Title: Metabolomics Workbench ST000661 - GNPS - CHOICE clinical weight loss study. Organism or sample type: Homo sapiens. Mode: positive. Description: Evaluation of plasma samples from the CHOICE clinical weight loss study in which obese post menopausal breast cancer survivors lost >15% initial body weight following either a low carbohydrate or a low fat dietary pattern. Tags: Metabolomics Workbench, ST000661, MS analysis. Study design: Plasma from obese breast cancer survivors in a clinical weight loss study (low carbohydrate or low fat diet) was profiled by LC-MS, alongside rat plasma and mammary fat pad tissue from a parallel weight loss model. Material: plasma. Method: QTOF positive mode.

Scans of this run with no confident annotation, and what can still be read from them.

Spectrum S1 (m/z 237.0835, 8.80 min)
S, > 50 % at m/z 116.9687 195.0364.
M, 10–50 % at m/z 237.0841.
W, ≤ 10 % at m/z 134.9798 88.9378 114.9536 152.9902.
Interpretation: Probably not a sample metabolite as such: calcium adduct ion, CaC8H21O3S+. Confidence 0.93.

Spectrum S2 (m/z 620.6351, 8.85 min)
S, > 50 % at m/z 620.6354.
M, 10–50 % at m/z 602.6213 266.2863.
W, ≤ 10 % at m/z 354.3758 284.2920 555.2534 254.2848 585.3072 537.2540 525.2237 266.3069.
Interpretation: Composition C41H82NO2+; not identified further. A better scan would help confirm this.

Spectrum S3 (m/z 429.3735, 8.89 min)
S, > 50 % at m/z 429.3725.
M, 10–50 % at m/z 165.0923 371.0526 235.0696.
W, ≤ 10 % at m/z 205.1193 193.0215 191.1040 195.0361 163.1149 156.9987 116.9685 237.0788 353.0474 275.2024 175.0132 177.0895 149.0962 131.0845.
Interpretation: Composition C29H49O2+; not identified further. A better scan would help confirm this.

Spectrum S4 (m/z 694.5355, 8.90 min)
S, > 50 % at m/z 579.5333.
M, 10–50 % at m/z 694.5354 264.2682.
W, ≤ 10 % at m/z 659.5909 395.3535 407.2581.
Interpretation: Composition C37H77NO8P+; not identified further.

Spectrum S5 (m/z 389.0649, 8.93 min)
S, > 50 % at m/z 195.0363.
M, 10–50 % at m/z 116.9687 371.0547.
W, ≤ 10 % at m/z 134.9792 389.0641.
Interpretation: The ion at 195.0363 would be the monomer if this is a proton-bound dimer. Neutral losses: H2O to 371.0547.

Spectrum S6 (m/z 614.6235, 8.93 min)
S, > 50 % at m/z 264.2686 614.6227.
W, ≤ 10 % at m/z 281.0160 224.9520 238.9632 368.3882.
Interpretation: Ion formula probably C42H80NO+. A better scan would help confirm this. Confidence 0.71.
Peaks:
264.2686 C18H34N+
614.6227 C42H80NO+ precursor

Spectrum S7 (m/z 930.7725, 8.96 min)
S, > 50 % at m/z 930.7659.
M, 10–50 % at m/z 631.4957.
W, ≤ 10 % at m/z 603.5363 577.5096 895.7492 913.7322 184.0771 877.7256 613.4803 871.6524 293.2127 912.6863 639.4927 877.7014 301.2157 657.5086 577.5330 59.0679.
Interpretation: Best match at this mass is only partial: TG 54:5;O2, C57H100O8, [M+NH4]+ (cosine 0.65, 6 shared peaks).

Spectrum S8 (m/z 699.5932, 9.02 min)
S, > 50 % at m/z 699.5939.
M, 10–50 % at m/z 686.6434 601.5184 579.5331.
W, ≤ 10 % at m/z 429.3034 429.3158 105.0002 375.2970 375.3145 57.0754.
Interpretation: Reads as inorganic or metal-containing ion. Confidence 0.80.

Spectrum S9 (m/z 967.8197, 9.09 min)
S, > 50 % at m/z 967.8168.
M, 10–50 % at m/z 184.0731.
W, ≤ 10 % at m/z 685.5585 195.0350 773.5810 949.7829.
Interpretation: [M+H]+ of C57H111N2O7P; a weak lead is CCCCCCCCC=CCCCCCC(=O)OC(C=CCCCCCCCCCCCC)C(COP(=O)([O-])OCC[N+](C)(C)C)NC(=O)CCCCCCCCCCCCCCCCCC or something close to it. Confidence 0.51.
Peaks:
184.0731 C5H15NO4P+
967.8168 C57H112N2O7P+ precursor

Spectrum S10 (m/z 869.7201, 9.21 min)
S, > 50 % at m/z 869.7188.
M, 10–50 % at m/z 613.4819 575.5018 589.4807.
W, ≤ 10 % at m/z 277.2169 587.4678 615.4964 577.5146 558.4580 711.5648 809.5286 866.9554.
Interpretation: Ion formula probably C55H97O7+.
Peaks:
277.2169 C18H29O2+
575.5018 C37H67O4+
587.4678 C37H63O5+
589.4807 C37H65O5+
613.4819 C39H65O5+
615.4964 C39H67O5+
869.7188 C55H97O7+ precursor

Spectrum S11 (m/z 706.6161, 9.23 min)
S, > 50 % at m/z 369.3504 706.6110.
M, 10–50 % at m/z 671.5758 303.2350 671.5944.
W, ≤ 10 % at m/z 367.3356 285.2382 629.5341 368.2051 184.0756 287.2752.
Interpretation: Probably CE 20:4;O, C47H76O3, as [M+NH4]+. Confidence 0.76.
Peaks:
184.0756 C12H10NO+
287.2752 C21H35+
367.3356 C27H43+
369.3504 C27H45+
671.5758 C47H75O2+ (H2O + NH3 lost)
706.6110 C47H80NO3+ precursor

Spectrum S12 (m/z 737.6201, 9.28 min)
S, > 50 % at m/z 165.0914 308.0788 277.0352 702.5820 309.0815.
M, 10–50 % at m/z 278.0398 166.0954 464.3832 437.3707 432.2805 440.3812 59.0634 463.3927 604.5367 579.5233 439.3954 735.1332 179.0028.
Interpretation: Ion formula probably C47H81N2O4+. This ion alone may not settle the call.

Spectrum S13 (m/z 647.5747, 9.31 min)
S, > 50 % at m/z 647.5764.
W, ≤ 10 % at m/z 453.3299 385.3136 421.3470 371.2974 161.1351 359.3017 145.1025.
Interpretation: Ion formula probably C45H75O2+.

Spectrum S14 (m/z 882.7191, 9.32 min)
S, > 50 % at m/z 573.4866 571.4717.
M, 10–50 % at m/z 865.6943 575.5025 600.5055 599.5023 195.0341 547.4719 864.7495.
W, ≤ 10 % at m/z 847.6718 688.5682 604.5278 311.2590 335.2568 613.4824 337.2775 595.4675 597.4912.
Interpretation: Ion C55H96NO7+, likely [M+NH4]+ of C55H92O7; structure open. Confidence 0.72.
Peaks:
311.2590 C19H35O3+
335.2568 C21H35O3+
547.4719 C35H63O4+
571.4717 C37H63O4+
573.4866 C37H65O4+
575.5025 C37H67O4+
597.4912 C39H65O4+
599.5023 C39H67O4+
613.4824 C39H65O5+
865.6943 C55H93O7+ (NH3 lost)

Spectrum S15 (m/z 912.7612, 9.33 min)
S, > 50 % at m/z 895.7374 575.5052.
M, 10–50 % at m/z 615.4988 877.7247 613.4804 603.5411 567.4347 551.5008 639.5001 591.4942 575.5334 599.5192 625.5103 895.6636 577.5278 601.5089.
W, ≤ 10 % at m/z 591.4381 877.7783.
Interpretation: Ion formula probably C57H102NO7+. Confidence 0.75.
Peaks:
551.5008 C35H67O4+
575.5052 C37H67O4+
601.5089 C38H67NO4+•
613.4804 C39H65O5+
615.4988 C39H67O5+
625.5103 C40H67NO4+•
639.5001 C41H67O5+
877.7247 C57H97O6+ (H2O + NH3 lost)
895.7374 C57H99O7+ (NH3 lost)
